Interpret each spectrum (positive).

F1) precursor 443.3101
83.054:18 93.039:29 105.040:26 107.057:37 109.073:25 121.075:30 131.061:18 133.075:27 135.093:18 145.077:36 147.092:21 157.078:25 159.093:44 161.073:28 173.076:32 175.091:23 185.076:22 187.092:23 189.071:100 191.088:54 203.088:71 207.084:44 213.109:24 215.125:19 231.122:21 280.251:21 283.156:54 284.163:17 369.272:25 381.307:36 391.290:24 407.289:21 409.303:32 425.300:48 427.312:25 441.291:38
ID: Precursor loses H2O to 425.300, 2 H2O to 407.289. Fragments with one fitting formula: 131.061 C8H7N2+. Formula: undetermined. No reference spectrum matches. Eluted at 5.6 min.

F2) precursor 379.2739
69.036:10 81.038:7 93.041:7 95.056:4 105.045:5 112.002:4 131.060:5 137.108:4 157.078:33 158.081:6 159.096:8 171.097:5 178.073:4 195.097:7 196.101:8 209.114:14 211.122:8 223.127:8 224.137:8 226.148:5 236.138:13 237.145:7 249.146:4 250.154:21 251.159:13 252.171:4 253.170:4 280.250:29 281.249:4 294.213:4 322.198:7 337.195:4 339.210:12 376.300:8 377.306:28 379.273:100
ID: Fragments with one fitting formula: 137.108 C8H13N2+, 131.060 C8H7N2+, 105.045 C6H5N2+. Formula: undetermined. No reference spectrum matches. Eluted at 6.1 min.

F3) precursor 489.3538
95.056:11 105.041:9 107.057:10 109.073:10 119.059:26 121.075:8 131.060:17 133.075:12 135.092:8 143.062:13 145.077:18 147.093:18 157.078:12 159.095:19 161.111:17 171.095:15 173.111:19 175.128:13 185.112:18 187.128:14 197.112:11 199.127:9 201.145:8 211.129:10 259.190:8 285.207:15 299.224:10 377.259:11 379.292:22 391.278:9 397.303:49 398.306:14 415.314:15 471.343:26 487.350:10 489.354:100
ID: Precursor loses H2O to 471.343. Fragments with one fitting formula: 135.092 C8H11N2+, 133.075 C8H9N2+, 131.060 C8H7N2+, 121.075 C7H9N2+. Formula: undetermined. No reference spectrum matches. Eluted at 5.6 min.

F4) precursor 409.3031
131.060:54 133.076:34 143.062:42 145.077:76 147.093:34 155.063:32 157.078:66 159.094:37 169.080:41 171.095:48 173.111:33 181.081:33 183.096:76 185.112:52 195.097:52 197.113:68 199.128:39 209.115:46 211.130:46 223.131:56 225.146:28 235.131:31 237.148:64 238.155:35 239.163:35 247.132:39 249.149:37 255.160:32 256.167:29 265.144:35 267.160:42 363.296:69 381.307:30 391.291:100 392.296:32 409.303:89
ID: Precursor loses H2O to 391.291, CO to 381.307, CH2O2 to 363.296. Fragments with one fitting formula: 133.076 C8H9N2+, 131.060 C8H7N2+. Formula: undetermined. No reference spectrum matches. Eluted at 5.5 min.

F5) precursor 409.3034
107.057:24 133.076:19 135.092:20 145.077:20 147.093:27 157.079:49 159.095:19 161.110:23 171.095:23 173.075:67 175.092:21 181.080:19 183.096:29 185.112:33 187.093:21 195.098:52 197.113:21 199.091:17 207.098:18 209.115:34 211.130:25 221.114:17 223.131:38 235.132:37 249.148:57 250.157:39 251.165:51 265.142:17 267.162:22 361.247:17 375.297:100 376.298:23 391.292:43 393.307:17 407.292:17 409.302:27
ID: Precursor loses H2O to 391.292. Fragments with one fitting formula: 133.076 C8H9N2+. Formula: undetermined. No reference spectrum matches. Eluted at 5.7 min.

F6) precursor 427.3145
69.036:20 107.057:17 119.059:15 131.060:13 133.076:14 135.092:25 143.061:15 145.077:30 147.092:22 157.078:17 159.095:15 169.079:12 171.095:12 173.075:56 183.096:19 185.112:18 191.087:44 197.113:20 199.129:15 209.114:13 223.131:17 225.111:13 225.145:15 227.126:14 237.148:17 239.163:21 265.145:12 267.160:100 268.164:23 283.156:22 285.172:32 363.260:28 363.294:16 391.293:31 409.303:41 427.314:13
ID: Precursor loses H2O to 409.303, 2 H2O to 391.293. Fragments with one fitting formula: 135.092 C8H11N2+, 133.076 C8H9N2+, 131.060 C8H7N2+. Formula: undetermined. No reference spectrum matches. Eluted at 5.8 min.

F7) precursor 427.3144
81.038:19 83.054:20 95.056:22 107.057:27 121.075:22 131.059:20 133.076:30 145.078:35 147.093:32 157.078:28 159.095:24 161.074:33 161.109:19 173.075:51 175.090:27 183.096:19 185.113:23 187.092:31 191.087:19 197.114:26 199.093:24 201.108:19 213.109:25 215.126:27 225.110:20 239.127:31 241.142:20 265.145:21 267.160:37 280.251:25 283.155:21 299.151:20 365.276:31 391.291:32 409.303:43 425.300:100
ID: Precursor loses H2O to 409.303, 2 H2O to 391.291. Fragments with one fitting formula: 133.076 C8H9N2+. Formula: undetermined. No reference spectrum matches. Eluted at 5.5 min.

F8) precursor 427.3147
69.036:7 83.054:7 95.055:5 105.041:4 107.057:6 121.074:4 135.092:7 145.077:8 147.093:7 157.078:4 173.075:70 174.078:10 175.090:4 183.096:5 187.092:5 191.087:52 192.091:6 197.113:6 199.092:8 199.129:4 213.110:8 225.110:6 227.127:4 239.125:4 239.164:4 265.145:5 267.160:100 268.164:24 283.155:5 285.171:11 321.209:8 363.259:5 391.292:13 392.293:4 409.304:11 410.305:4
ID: Precursor loses H2O to 409.304, 2 H2O to 391.292. Fragments with one fitting formula: 135.092 C8H11N2+. Formula: undetermined. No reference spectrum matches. Eluted at 5.8 min.

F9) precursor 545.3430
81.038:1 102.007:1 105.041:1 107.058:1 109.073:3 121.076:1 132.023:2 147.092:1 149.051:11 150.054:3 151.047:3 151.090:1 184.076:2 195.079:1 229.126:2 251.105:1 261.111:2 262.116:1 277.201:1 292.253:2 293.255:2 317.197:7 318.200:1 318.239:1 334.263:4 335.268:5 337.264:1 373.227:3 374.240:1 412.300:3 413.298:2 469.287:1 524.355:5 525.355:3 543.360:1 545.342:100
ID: Precursor loses C5H8O4 to 413.298. Fragments with one fitting formula: 147.092 C9H11N2+, 121.076 C7H9N2+. Formula: undetermined. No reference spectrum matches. Eluted at 5.8 min.

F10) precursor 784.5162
95.056:3 109.073:2 123.091:3 135.092:2 184.053:100 185.057:6 263.222:9[C14H31O4+] 337.264:8 338.268:2 350.260:5 599.502:88 600.505:40 601.508:8 782.568:5
ID: Tentatively the lipid PS 34:1 (C40H76NO10P, [M+Na]+). This ion alone may not settle the call. Estimated probability 0.58. Eluted at 6.0 min.

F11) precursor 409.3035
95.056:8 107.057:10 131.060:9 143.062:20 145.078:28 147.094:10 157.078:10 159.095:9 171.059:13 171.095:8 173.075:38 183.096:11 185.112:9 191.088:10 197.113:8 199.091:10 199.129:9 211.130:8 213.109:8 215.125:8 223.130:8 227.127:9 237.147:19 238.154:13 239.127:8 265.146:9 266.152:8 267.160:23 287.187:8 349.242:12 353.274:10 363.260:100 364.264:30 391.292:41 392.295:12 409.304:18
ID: Precursor loses H2O to 391.292, C2H6O to 363.260. Fragments with one fitting formula: 131.060 C8H7N2+. Formula: undetermined. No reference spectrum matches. Eluted at 5.8 min.

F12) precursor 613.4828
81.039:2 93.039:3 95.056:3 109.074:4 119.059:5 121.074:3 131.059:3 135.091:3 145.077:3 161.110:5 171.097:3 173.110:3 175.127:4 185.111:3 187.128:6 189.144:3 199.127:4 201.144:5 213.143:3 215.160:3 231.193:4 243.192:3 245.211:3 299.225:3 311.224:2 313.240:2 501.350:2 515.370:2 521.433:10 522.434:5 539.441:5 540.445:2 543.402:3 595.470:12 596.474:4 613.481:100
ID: Precursor loses H2O to 595.470. Fragments with one fitting formula: 135.091 C8H11N2+. Formula: undetermined. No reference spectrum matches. Eluted at 6.5 min.

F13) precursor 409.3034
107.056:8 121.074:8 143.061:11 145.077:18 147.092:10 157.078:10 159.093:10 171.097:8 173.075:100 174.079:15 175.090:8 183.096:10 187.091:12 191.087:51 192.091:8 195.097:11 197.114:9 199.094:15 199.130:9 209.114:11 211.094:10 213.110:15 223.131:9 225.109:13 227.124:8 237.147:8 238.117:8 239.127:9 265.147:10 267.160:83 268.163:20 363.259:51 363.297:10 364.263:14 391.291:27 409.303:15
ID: Precursor loses H2O to 391.291, CH2O2 to 363.297, C2H6O to 363.259. Fragments with one fitting formula: 143.061 C9H7N2+. Formula: undetermined. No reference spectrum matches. Eluted at 5.8 min.

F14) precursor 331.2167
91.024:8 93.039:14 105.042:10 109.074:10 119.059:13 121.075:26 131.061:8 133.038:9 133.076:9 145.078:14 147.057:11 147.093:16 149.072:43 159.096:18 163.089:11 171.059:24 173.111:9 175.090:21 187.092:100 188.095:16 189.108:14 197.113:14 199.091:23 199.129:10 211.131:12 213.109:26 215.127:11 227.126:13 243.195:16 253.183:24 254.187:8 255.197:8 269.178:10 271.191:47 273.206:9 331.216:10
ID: Fragments with one fitting formula: 133.076 C8H9N2+, 131.061 C8H7N2+. Formula: undetermined. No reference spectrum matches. Eluted at 5.6 min.

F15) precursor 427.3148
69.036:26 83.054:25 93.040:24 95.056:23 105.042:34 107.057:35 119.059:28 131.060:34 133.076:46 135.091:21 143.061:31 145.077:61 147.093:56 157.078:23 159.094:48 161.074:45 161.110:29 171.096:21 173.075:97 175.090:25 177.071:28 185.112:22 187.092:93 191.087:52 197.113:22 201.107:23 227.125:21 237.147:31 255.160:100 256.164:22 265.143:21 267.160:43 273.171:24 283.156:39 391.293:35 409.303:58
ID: Precursor loses H2O to 409.303, 2 H2O to 391.293. Fragments with one fitting formula: 135.091 C8H11N2+, 133.076 C8H9N2+, 131.060 C8H7N2+. Formula: undetermined. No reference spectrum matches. Eluted at 5.7 min.

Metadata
Species: Amanita constricta
Acquired on: impact HD
Run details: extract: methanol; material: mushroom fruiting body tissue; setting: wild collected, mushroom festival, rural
Data set: Mount Pisgah Mushrooms 2019 Samples
